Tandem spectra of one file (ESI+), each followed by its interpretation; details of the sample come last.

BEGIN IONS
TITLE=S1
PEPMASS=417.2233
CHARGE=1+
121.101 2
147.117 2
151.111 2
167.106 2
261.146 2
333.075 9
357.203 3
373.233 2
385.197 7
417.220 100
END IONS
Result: Losses from the precursor: CH4O to 385.197, CO2 to 373.233, C2H4O2 to 357.203. Small ions: 151.111 C10H15O+, 147.117 C11H15+, 121.101 C9H13+. Formula: undetermined. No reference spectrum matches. Elutes at 8.8 min.

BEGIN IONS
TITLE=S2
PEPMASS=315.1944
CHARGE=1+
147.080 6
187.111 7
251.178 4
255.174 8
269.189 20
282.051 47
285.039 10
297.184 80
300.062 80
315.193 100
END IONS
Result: Ion formula C20H27O3+; adduct and structure open. Elutes at 8.8 min.

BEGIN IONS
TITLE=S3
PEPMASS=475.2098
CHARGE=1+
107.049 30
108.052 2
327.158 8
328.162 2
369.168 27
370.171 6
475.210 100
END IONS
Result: Small ions: 107.049 C7H7O+. Ranked ion formulas (unconfirmed): C21H35N2O8S+ (score 0.08, explains 94%). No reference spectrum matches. Elutes at 8.9 min.

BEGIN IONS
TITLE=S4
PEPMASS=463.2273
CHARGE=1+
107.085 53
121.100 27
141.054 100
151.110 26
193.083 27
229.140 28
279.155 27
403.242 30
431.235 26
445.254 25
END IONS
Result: Small ions: 141.054 C7H9O3+, 107.085 C8H11+. Formula: undetermined. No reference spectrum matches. Elutes at 9.0 min.

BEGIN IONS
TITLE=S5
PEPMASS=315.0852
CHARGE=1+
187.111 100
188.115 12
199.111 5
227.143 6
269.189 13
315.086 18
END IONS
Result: Ranked ion formulas (unconfirmed): C17H15O6+ (score 0.96, explains 52%). Top candidate: [M+H]+ of C17H14O6. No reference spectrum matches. Elutes at 9.1 min.

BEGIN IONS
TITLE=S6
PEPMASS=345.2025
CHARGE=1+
121.101 1 C9H13+
203.062 1
203.107 1
285.077 1
285.186 1
299.202 1
301.213 5 C18H30NaO2+
327.196 2
327.233 2
345.203 100 C19H30NaO4+ (precursor)
END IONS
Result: Ion C19H30NaO4+, likely [M+Na]+ of C19H30O4; structure open. A better scan would help confirm this. Elutes at 9.2 min.

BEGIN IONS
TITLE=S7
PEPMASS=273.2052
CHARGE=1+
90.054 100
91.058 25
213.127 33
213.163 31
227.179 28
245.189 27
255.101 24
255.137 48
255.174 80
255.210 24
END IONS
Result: Formula: undetermined. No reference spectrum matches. Elutes at 9.2 min.

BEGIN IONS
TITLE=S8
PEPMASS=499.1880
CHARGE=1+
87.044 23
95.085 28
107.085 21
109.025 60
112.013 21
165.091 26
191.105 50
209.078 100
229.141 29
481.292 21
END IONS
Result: Small ions: 165.091 C10H13O2+, 107.085 C8H11+, 95.085 C7H11+, 87.044 C4H7O2+. Formula: undetermined. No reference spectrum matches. Elutes at 9.2 min.

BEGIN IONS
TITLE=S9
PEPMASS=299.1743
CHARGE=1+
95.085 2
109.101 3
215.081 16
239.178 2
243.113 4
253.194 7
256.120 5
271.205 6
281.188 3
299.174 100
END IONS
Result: Ion formula C18H23N2O2+; adduct and structure open. Elutes at 9.3 min.

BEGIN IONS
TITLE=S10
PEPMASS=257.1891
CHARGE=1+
109.101 3 C8H13+
130.159 2
187.111 3 C13H15O+
201.126 3 C14H17O+
215.106 2
215.142 3 C15H19O+
239.105 3
239.143 6
239.177 3
257.189 100 C18H25O+ (precursor)
END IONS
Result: Ion formula C18H25O+; adduct and structure open. A better scan would help confirm this. Elutes at 9.4 min.

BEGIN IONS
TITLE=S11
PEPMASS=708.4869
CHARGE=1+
71.085 25 C5H11+
87.044 23 C4H7O2+
89.059 100 C4H9O2+
121.064 15 C8H9O+
133.085 97 C6H13O3+
147.080 15 C10H11O+
165.091 21 C10H13O2+
177.111 23 C8H17O4+
233.189 66 C16H25O+
277.215 84 C18H29O2+
END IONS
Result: Ion C36H70NO12+, likely [M+NH4]+ of C36H66O12; structure open. Elutes at 9.6 min.
Chance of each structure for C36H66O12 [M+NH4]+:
  44% Octoxynol-11, CC(C)(C)CC(C)(C)c1ccc(OCCOCCOCCOCCOCCOCCOCCOCCOCCOCCOCCO)cc1
  20% CCCCCCCCc1ccc(OCCOCCOCCOCCOCCOCCOCCOCCOCCOCCOCCO)cc1
  36% not listed

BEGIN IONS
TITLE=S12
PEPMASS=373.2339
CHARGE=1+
107.085 2 C8H11+
109.101 2 C8H13+
121.100 2 C9H13+
123.116 2 C9H15+
149.132 2 C11H17+
161.132 2 C12H17+
327.266 2
355.224 2
355.261 4
373.232 100 C21H34NaO4+ (precursor)
END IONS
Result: Best ion formula, uncertain: C21H34NaO4+. A better scan would help confirm this. Elutes at 10.0 min.

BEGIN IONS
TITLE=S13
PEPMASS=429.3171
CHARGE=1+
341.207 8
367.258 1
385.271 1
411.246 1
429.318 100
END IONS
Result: Best ion formula, uncertain: C22H46NaO6+. This ion alone may not settle the call. Elutes at 10.2 min.

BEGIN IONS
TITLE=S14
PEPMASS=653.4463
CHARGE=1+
86.096 27 C5H12N+
100.111 100 C6H14N+
146.117 9 C7H16NO2+
228.159 42 C12H22NO3+
285.216 48 C15H29N2O3+
299.232 24 C16H31N2O3+
313.247 89 C17H33N2O3+
327.226 23 C17H31N2O4+
341.242 82 C18H33N2O4+
625.451 22 C33H61N4O7+
END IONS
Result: Tentatively Sporidesmolide II, CCC(C)C1N=C(O)C(C(C)C)OC(=O)C(CC(C)C)N(C)C(=O)C(C(C)C)N=C(O)C(C(C)C)OC(=O)C(CC(C)C)N=C1O or a related isomer (C34H60N4O8, [M+H]+). Elutes at 10.4 min.
Chance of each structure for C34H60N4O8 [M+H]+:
  32% Sporidesmolide II, CCC(C)C1N=C(O)C(C(C)C)OC(=O)C(CC(C)C)N(C)C(=O)C(C(C)C)N=C(O)C(C(C)C)OC(=O)C(CC(C)C)N=C1O
  22% CC(C)CC1NC(=O)C(C(C)C)NC(=O)C(C(C)C)OC(=O)C(CC(C)C)N(C)C(=O)C(C(C)C)NC(=O)C(CC(C)C)OC1=O
  46% not listed

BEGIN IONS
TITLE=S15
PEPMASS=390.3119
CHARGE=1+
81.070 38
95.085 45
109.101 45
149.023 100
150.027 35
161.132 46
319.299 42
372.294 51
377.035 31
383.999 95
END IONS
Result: Small ions: 161.132 C12H17+, 109.101 C8H13+, 95.085 C7H11+, 81.070 C6H9+. Formula: undetermined. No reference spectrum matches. Elutes at 10.4 min.

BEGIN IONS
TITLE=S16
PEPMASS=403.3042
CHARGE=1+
95.085 82 C7H11+
107.085 57 C8H11+
109.101 80 C8H13+
116.053 53
121.101 47 C9H13+
123.080 38 C8H11O+
123.116 71 C9H15+
133.101 41 C10H13+
172.115 100
385.308 62
END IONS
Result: Best ion formula, uncertain: C22H43O6+. A better scan would help confirm this. Elutes at 10.6 min.

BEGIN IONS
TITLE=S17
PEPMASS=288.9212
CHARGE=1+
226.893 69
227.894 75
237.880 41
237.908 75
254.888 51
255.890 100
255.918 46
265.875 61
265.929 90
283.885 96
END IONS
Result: Reads as inorganic or metal-containing ion. Elutes at 14.0 min.

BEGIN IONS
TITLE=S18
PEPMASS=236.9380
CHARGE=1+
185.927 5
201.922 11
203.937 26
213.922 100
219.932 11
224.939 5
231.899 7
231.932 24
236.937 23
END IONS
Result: Reads as inorganic or metal-containing ion. Elutes at 14.2 min.

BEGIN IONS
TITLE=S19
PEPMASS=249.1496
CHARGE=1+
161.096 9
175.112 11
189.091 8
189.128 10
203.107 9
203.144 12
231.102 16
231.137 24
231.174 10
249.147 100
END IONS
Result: Losses from the precursor: CH2O2 to 203.144, C2H6O to 203.107, C2H4O2 to 189.128. Formula: undetermined. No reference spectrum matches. Elutes at 15.1 min.

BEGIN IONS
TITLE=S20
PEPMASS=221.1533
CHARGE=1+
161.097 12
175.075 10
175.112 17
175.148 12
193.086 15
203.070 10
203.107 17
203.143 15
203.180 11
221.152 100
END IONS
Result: Best ion formula, uncertain: C14H21O2+. Elutes at 15.3 min.

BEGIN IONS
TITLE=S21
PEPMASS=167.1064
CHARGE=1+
79.054 9 C6H7+
93.069 8 C7H9+
107.085 15 C8H11+
121.064 19 C8H9O+
121.100 12 C9H13+
125.059 13 C7H9O2+
139.075 22 C8H11O2+
149.059 15
149.096 14 C10H13O+
167.105 100 C10H15O2+ (precursor)
END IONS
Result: Ion C10H15O2+, likely [M+H]+ of C10H14O2; structure open. Elutes at 15.7 min.

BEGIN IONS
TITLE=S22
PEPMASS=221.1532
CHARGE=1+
133.101 14 C10H13+
161.059 12
161.096 13 C11H13O+
175.075 13
175.111 15 C12H15O+
193.085 12
203.069 18
203.106 21
203.142 13 C14H19O+
221.152 100 C14H21O2+ (precursor)
END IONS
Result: Best ion formula, uncertain: C14H21O2+. Elutes at 15.8 min.

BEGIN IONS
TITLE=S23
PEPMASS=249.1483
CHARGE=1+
175.110 9 C12H15O+
189.091 13 C12H13O2+
189.126 11 C13H17O+
203.070 10
203.107 11 C13H15O2+
203.143 10 C14H19O+
231.065 10
231.101 14
231.137 26 C15H19O2+
249.147 100 C15H21O3+ (precursor)
END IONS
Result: Ion formula C15H21O3+; adduct and structure open. A better scan would help confirm this. Elutes at 16.0 min.
Chance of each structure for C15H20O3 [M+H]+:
  29% parthenolide, C=C1C(=O)OC2C1CCC(C)=CCCC1(C)OC21
  71% not listed

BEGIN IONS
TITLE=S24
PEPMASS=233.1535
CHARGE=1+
173.132 12 C13H17+
187.075 11
187.111 11 C13H15O+
191.069 9
191.106 8 C12H15O2+
205.086 9
215.069 12
215.107 13
215.142 16 C15H19O+
233.152 100 C15H21O2+ (precursor)
END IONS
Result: Best ion formula, uncertain: C15H21O2+. A better scan would help confirm this. Elutes at 16.0 min.

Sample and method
Source given for the study: environmental samples
Mass spectrometer: LTQ Orbitrap Elite
Study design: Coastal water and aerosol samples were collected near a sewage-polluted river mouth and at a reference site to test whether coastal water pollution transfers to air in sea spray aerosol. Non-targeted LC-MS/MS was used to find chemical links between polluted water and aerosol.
Sample: material: sea spray aerosol on filter
Title: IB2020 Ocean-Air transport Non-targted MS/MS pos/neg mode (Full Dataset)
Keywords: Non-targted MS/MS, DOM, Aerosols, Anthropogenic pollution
